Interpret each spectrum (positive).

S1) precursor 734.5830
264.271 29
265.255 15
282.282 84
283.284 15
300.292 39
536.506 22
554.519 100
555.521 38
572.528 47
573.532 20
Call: Mass differences fit C6H10O5 to 572.528, C6H12O6 to 554.519. No formula scored well. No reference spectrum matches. Eluted at 10.5 min.

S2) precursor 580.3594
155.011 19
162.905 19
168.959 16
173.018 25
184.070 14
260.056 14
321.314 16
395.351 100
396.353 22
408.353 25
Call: Tentatively the lipid LPS 22:1 (C28H54NO9P, [M+H]+). Estimated probability 0.58. Eluted at 7.7 min.
Peaks: 321.314 C22H41O+ | 395.351 C25H47O3+

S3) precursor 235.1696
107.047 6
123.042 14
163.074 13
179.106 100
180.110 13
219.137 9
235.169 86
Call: Likely 3,5-Ditert-butyl-4-hydroxybenzaldehyde, CC(C)(C)c1cc(C=O)cc(C(C)(C)C)c1O (C15H22O2, [M+H]+). Estimated probability 0.89. Eluted at 6.1 min.
Peaks: 163.074 C10H11O2+ loss of C5H12 | 179.106 C11H15O2+ from *c1cc(C=O)cc(C(C)(C)C)c1O | 219.137 C14H19O2+ loss of CH4 | 235.169 C15H23O2+ (precursor)
Structure candidates for C15H22O2 [M+H]+, most likely first: 3,5-Ditert-butyl-4-hydroxybenzaldehyde, CC(C)(C)c1cc(C=O)cc(C(C)(C)C)c1O (0.89) | 3,5-Di-tert-butylsalicylaldehyde, CC(C)(C)c1cc(C=O)c(O)c(C(C)(C)C)c1 (0.05) | other (0.06)

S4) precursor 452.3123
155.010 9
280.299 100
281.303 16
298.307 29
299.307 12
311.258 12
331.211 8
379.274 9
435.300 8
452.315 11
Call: Tentative composition C22H47NO6P+. Estimated probability 0.77. Eluted at 6.4 min.
Peaks: 155.010 C3H8O5P+ | 280.299 C19H38N+ | 298.307 C19H40NO+ | 311.258 C19H35O3+ | 452.315 C22H47NO6P+ (precursor)

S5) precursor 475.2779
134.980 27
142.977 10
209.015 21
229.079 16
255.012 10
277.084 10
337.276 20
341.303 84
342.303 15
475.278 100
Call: Tentatively CCCCCCCCCCCCCCCCCC(=O)OCC(O)COP(=O)(O)OC or a related isomer (C22H45O7P, [M+Na]+). Eluted at 7.8 min.

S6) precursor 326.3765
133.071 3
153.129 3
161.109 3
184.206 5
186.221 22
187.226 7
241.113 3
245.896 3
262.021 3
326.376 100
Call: Tentatively Didecyl-dimethylammonium, CCCCCCCCCC[N+](C)(C)CCCCCCCCCC or a related isomer (C22H48N, [M]+). Eluted at 7.8 min.

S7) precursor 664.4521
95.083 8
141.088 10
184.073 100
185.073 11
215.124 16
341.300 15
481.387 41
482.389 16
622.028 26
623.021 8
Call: Tentatively the lipid PC 26:1;O (C34H66NO9P, [M+H]+). Estimated probability 0.64. Eluted at 7.9 min.
Peaks: 481.387 C29H53O5+

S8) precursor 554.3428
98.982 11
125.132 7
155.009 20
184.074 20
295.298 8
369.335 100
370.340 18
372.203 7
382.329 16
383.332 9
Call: Likely the lipid LPS 20:0 (C26H52NO9P, [M+H]+). Estimated probability 0.87. Eluted at 7.6 min.
Peaks: 125.132 C9H17+ | 155.009 C3H8O5P+ | 295.298 C20H39O+ | 369.335 C23H45O3+ | 382.329 C23H44NO3+

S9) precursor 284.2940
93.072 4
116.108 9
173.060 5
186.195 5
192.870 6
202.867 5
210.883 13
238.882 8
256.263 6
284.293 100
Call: Tentative composition C18H38NO+. Eluted at 8.9 min.

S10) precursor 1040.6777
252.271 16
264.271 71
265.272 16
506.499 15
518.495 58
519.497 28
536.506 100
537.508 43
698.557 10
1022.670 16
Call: Tentative composition C52H98NO19+. Eluted at 9.9 min.

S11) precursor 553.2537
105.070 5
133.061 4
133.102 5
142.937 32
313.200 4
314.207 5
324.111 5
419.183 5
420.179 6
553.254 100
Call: Low-mass fragments fit 133.102 C10H13+, 105.070 C8H9+. No formula scored well. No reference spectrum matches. Eluted at 9.1 min.

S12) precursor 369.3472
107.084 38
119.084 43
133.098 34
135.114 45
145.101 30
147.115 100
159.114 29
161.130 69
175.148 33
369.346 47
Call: Tentative composition C27H45+. This scan alone may not settle the call. Estimated probability 0.84. Eluted at 9.2 min.
Peaks: 107.084 C8H11+ | 119.084 C9H11+ | 145.101 C11H13+ | 147.115 C11H15+ | 175.148 C13H19+
Structure candidates for C27H48O2 [M+H-2H2O]+, most likely first: 5-beta-cholestan-3-beta,6-beta-diol, CC(C)CCCC(C)C1CCC2C3CC(O)C4CC(O)CCC4(C)C3CCC12C (0.09) | CC(C)CCCC(C)C1CCC2C3CCC4CC(O)CC(O)C4(C)C3CCC12C (0.04) | 5beta-cholestane-3alpha,7alpha-diol, CC(C)CCCC(C)C1CCC2C3C(O)CC4CC(O)CCC4(C)C3CCC12C (0.04) | 5alpha-Hydroxycholesterol, CC(C)CCCC(C)C1CCC2C3CCC4(O)CC(O)CCC4(C)C3CCC12C (0.04) | other (0.79)

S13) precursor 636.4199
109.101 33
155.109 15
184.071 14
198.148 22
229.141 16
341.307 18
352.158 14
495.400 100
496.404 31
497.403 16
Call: Tentative composition C32H63NO9P+. Estimated probability 0.55. Eluted at 8.3 min.
Peaks: 109.101 C8H13+ | 198.148 C11H20NO2+ | 495.400 C30H55O5+

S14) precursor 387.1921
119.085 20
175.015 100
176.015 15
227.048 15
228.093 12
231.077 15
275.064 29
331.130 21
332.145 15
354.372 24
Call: Tentative composition C21H27N2O5+. This scan alone may not settle the call. Eluted at 7.2 min.

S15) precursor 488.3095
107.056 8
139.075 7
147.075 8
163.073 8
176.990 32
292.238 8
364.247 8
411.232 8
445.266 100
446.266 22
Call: Tentatively the lipid LPE O-18:1 (C23H48NO6P, [M+Na]+). Estimated probability 0.51. Eluted at 7.0 min.
Peaks: 139.075 C8H11O2+ | 445.266 C21H43NaO6P+ loss of C2H5N | 446.266 C20H42NNaO6P+ loss of C3H6

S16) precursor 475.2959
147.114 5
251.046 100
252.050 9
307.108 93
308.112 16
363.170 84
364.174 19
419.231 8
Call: Likely formula C28H43O4P ([M+H]+, ion C28H44O4P+). Estimated probability 0.89. Eluted at 8.3 min.
Peaks: 251.046 C12H12O4P+ | 307.108 C16H20O4P+ | 363.170 C20H28O4P+ | 419.231 C24H36O4P+ loss of C4H8
Structure candidates for C28H43O4P [M+H]+, most likely first: bis(2,4-ditert-butylphenyl) hydrogen phosphate, CC(C)(C)c1ccc(OP(=O)(O)Oc2ccc(C(C)(C)C)cc2C(C)(C)C)c(C(C)(C)C)c1 (0.30) | bis(2,6-ditert-butylphenyl) hydrogen phosphate, CC(C)(C)c1cccc(C(C)(C)C)c1OP(=O)(O)Oc1c(C(C)(C)C)cccc1C(C)(C)C (0.07) | CC(C)(C)CC(C)(C)c1ccc(OP(=O)(O)Oc2ccc(C(C)(C)CC(C)(C)C)cc2)cc1 (0.04) | bis(3,5-ditert-butylphenyl) hydrogen phosphate, CC(C)(C)c1cc(OP(=O)(O)Oc2cc(C(C)(C)C)cc(C(C)(C)C)c2)cc(C(C)(C)C)c1 (0.03) | other (0.56)

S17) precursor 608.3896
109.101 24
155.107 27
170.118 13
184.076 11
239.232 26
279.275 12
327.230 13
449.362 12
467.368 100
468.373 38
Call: Tentative composition C30H59NO9P+. Estimated probability 0.74. Eluted at 7.4 min.
Peaks: 109.101 C8H13+ | 155.107 C9H15O2+ | 170.118 C9H16NO2+ | 449.362 C28H49O4+ | 467.368 C28H51O5+

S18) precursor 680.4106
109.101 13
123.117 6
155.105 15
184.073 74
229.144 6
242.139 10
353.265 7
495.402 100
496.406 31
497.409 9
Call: Tentatively the lipid PS 27:1;O (C33H62NO11P, [M+H]+). Estimated probability 0.65. Eluted at 8.1 min.
Peaks: 109.101 C8H13+ | 123.117 C9H15+ | 229.144 C12H21O4+ | 242.139 C12H20NO4+ | 353.265 C21H37O4+ | 495.402 C30H55O5+

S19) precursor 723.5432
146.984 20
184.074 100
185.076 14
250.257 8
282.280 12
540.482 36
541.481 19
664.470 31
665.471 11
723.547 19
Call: Tentative composition C41H76N2O6P+. Estimated probability 0.56. Eluted at 10.1 min.
Peaks: 146.984 C4H4O4P+ | 282.280 C18H36NO+ | 664.470 C38H67NO6P+ loss of C3H9N | 723.547 C41H76N2O6P+ (precursor)

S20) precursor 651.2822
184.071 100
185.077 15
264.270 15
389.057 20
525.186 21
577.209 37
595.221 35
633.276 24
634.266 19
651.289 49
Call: Mass differences fit C4H8 to 595.221. No formula scored well. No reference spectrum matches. Eluted at 8.8 min.

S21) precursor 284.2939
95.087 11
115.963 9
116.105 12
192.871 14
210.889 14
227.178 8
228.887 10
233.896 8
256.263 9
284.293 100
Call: Tentative composition C18H38NO+. Eluted at 8.9 min.

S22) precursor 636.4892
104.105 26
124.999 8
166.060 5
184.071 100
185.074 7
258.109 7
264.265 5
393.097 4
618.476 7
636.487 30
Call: Likely formula C34H70NO7P ([M+H]+, ion C34H71NO7P+). This scan alone may not settle the call. Estimated probability 0.88. Eluted at 10.8 min.
Peaks: 104.105 C5H14NO+ | 124.999 C2H6O4P+ | 258.109 C8H21NO6P+ | 636.487 C34H71NO7P+ (precursor)

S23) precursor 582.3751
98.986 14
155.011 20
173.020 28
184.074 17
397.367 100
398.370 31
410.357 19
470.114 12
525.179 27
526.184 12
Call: Likely the lipid LPS 22:0 (C28H56NO9P, [M+H]+). Estimated probability 0.74. Eluted at 8.5 min.
Peaks: 173.020 C3H10O6P+ | 397.367 C25H49O3+

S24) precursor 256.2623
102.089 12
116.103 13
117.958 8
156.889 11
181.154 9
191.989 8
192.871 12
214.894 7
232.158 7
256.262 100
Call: Tentative composition C16H34NO+. Eluted at 8.0 min.

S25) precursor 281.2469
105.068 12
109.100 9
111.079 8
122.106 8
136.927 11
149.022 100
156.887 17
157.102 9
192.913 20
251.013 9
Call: Tentative composition C18H33O2+. Some main peaks are unassigned, so the spectrum may be mixed. Eluted at 7.3 min.

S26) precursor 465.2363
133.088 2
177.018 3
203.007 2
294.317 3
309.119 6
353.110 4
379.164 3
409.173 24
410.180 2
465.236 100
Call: Tentative composition C25H34N2NaO5+. This ion alone may not settle the call. Estimated probability 0.70. Eluted at 7.3 min.
Peaks: 177.018 C9H5O4+ | 309.119 C16H18N2NaO3+ | 353.110 C17H18N2NaO5+ | 409.173 C21H26N2NaO5+ loss of C4H8 | 465.236 C25H34N2NaO5+ (precursor)

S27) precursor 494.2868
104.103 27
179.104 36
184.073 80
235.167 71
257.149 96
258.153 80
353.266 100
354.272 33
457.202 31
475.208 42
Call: Tentative composition C23H45NO8P+. Likely class: Glycerophospholipids. Estimated probability 0.58. Eluted at 6.1 min.
Peaks: 235.167 C15H23O2+ | 257.149 C10H26O5P+ | 353.266 C21H37O4+

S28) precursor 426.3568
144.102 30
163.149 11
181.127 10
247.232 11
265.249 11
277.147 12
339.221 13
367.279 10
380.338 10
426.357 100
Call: Tentative composition C25H48NO4+. Eluted at 6.9 min.

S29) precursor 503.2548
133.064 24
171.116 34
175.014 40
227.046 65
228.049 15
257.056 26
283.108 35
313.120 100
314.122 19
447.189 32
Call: Tentative composition C28H40O6P+. Estimated probability 0.52. Eluted at 8.7 min.
Peaks: 133.064 C9H9O+ | 171.116 C13H15+ | 175.014 C6H8O4P+ | 227.046 C10H12O4P+ | 257.056 C11H14O5P+ | 283.108 C14H20O4P+ | 313.120 C15H22O5P+ | 447.189 C24H32O6P+ loss of C4H8

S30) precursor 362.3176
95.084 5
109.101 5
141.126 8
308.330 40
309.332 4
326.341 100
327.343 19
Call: Tentative composition C21H45ClNO+. Estimated probability 0.59. Eluted at 6.3 min.
Peaks: 95.084 C7H11+ | 109.101 C8H13+ | 141.126 C9H17O+ | 308.330 C21H42N+ loss of H3ClO | 326.341 C21H44NO+ loss of HCl

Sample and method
Sample origin: Homo sapiens
MS platform: maXis
Material: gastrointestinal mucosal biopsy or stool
Method: organic extract, maXis
Study: Human dataset
Tags: Human, Gastrointestinal tract
